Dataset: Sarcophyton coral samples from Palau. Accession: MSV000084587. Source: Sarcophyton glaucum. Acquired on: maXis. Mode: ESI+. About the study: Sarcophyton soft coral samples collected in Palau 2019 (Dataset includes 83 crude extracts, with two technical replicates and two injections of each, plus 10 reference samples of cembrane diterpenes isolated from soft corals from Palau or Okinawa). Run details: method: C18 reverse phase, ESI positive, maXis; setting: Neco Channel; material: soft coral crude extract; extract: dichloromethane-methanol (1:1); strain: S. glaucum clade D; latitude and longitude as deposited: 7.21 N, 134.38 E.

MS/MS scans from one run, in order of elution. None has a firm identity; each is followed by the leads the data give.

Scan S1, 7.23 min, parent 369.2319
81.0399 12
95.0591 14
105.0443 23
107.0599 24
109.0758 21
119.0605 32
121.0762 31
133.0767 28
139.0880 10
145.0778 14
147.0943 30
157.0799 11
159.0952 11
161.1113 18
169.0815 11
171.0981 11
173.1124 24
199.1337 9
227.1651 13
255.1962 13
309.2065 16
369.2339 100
Low-mass fragments fit 119.0605 C7H7N2+, 109.0758 C6H9N2+, 107.0599 C6H7N2+, 105.0443 C6H5N2+. No formula scored well. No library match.

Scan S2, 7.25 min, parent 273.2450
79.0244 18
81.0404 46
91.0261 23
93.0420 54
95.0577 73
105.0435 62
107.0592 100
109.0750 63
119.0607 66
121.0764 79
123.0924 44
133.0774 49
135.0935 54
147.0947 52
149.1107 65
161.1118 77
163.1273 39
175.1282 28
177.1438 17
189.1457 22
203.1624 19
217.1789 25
No formula scored well. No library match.

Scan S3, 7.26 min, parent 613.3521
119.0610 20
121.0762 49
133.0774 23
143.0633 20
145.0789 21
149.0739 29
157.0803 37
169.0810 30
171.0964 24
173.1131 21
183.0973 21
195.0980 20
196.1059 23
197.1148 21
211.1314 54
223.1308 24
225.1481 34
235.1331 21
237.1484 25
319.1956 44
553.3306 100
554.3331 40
Losses from the precursor: C2H4O2 to 553.3306. No formula scored well. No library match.

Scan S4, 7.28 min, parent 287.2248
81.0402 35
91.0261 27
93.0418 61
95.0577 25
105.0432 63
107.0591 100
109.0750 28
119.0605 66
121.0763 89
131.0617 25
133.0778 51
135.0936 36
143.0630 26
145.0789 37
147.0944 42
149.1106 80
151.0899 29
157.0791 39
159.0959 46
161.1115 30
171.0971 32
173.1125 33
Low-mass fragments fit 119.0605 C7H7N2+. No formula scored well. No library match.

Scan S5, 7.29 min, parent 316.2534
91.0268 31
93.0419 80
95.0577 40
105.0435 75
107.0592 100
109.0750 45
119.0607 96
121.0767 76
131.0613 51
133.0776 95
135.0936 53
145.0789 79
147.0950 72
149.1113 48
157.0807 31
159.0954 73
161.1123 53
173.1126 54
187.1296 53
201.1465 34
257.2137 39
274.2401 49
No formula scored well. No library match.

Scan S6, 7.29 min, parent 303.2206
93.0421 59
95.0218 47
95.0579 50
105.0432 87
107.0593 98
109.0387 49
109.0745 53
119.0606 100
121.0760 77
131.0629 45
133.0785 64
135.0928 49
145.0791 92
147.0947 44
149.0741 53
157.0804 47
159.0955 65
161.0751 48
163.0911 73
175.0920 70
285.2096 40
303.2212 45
Losses from the precursor: H2O to 285.2096. No formula scored well. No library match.

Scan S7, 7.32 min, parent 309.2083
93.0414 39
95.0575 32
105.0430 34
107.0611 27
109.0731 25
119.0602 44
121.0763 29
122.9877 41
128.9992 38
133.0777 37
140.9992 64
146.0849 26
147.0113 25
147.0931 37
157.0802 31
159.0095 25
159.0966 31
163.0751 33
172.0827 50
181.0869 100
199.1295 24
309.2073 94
Low-mass fragments fit 119.0602 C7H7N2+. No formula scored well. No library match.

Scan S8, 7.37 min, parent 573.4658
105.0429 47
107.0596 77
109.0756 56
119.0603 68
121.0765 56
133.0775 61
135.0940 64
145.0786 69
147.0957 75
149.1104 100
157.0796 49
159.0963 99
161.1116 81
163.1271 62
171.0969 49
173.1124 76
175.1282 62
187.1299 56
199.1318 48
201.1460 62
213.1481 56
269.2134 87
Low-mass fragments fit 119.0603 C7H7N2+, 109.0756 C6H9N2+. No formula scored well. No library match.

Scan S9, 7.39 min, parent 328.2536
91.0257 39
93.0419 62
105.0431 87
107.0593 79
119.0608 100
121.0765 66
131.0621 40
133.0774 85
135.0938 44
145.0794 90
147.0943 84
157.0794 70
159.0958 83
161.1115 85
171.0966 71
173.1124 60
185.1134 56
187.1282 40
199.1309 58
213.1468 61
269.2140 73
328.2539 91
Low-mass fragments fit 119.0608 C7H7N2+. No formula scored well. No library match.

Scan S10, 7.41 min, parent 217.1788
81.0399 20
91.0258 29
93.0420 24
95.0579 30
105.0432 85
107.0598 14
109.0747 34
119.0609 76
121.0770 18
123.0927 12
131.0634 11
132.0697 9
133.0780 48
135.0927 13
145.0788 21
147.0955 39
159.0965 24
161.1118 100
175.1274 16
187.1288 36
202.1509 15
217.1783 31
No formula scored well. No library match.

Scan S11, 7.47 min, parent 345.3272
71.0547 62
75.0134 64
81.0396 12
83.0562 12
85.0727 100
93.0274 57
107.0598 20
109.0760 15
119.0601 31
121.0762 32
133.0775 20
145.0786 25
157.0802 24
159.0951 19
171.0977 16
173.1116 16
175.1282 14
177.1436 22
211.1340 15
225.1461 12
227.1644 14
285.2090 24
Low-mass fragments fit 119.0601 C7H7N2+, 109.0760 C6H9N2+, 107.0598 C6H7N2+. No formula scored well. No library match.

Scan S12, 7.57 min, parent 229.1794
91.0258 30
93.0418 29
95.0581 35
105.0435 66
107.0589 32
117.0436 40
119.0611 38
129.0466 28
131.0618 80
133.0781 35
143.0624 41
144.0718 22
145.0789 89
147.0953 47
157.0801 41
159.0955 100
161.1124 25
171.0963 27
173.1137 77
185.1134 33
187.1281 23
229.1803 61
No formula scored well. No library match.

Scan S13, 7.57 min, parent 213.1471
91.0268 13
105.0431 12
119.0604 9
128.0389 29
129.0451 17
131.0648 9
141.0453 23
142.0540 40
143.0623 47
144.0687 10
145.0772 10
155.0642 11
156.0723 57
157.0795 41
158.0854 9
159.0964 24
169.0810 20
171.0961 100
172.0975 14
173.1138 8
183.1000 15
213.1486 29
No formula scored well. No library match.

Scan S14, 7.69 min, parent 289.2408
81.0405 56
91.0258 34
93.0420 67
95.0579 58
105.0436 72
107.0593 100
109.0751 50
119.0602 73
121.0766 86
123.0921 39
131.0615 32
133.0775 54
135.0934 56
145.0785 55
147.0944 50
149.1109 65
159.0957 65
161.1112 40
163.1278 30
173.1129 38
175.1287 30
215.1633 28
Low-mass fragments fit 123.0921 C7H11N2+. No formula scored well. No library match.

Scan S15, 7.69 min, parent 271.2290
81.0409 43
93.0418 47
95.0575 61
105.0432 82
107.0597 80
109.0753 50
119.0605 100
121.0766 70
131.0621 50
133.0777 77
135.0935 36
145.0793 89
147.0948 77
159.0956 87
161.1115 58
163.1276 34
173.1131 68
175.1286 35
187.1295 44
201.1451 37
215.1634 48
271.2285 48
No formula scored well. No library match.

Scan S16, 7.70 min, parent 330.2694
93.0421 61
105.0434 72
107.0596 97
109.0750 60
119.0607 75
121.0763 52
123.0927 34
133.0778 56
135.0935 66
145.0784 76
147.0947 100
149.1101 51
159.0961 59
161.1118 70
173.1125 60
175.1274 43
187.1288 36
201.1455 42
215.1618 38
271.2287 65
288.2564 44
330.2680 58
Low-mass fragments fit 119.0607 C7H7N2+. No formula scored well. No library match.

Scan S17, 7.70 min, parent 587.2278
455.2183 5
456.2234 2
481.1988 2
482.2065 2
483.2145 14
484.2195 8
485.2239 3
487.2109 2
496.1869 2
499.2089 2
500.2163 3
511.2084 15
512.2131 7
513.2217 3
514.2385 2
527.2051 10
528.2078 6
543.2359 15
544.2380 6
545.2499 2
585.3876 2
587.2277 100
Losses from the precursor: CO2 to 543.2359, C2H4O2 to 527.2051. Ranked ion formulas (unconfirmed): C26H39N2O11S+ (score 0.42, explains 80%). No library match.

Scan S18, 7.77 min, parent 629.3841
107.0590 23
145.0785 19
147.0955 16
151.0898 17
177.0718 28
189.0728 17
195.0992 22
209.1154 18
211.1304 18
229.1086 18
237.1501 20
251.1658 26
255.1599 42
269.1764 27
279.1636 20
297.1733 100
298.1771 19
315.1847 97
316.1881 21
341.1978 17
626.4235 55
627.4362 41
No formula scored well. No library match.

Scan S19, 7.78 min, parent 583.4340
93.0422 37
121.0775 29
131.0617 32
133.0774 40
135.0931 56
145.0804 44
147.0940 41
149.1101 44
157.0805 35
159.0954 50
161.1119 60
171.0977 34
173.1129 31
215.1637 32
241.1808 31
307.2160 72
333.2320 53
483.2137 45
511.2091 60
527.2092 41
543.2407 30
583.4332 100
No formula scored well. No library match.

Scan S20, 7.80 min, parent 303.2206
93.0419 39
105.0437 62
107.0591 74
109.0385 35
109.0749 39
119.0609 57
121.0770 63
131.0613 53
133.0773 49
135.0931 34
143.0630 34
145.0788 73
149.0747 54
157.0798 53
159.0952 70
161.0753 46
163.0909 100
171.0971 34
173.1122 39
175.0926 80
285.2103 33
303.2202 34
Losses from the precursor: H2O to 285.2103. No formula scored well. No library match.

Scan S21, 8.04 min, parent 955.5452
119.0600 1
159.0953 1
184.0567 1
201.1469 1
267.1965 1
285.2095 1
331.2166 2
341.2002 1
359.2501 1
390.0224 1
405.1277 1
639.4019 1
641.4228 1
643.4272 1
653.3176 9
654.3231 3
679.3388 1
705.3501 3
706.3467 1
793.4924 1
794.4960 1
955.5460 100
Low-mass fragments fit 119.0600 C7H7N2+. No formula scored well. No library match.

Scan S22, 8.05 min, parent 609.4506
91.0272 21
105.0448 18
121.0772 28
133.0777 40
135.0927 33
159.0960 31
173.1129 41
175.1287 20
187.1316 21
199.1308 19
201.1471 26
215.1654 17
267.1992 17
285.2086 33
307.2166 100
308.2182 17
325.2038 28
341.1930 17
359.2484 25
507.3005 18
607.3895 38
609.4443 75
Low-mass fragments fit 105.0448 C6H5N2+. No formula scored well. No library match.
